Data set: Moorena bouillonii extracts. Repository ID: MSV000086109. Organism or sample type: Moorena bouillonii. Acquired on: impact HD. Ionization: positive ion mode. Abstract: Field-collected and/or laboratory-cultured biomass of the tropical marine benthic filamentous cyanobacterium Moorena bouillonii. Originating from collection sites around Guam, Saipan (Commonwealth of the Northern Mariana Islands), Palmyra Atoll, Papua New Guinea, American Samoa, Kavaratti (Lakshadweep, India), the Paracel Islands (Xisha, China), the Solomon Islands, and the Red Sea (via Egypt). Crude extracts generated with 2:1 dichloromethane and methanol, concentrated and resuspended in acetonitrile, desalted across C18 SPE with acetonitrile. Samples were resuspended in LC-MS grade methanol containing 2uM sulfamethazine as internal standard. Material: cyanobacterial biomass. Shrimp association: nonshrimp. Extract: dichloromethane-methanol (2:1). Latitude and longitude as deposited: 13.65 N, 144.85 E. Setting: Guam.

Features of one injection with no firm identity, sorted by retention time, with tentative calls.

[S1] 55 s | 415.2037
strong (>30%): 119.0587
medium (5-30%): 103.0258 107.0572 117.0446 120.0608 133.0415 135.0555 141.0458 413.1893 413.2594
Fragments with one fitting formula: 117.0446 C7H5N2+.

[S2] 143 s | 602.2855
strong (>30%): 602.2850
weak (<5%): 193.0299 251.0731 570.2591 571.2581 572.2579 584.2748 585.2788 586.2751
Precursor loses H2O to 584.2748, CH4O to 570.2591. Candidate ion formulas, none certain: C32H41N3NaO7+ 0.19.

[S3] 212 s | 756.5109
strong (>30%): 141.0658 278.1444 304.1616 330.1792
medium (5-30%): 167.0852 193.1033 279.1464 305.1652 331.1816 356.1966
Fragments with one fitting formula: 141.0658 C6H9N2O2+.

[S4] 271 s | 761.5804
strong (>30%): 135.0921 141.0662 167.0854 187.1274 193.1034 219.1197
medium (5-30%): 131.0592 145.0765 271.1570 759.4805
Fragments with one fitting formula: 145.0765 C9H9N2+, 141.0662 C6H9N2O2+, 135.0921 C8H11N2+.

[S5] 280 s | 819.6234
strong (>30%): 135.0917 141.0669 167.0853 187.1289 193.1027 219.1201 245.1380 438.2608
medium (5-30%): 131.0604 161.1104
Fragments with one fitting formula: 135.0917 C8H11N2+, 131.0604 C8H7N2+.

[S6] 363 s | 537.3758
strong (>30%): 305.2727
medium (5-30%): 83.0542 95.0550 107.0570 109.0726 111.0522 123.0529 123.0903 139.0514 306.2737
Unknown.

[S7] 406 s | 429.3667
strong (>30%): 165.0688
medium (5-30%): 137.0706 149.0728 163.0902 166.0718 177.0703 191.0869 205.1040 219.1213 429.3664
Fragments with one fitting formula: 137.0706 C7H9N2O+.
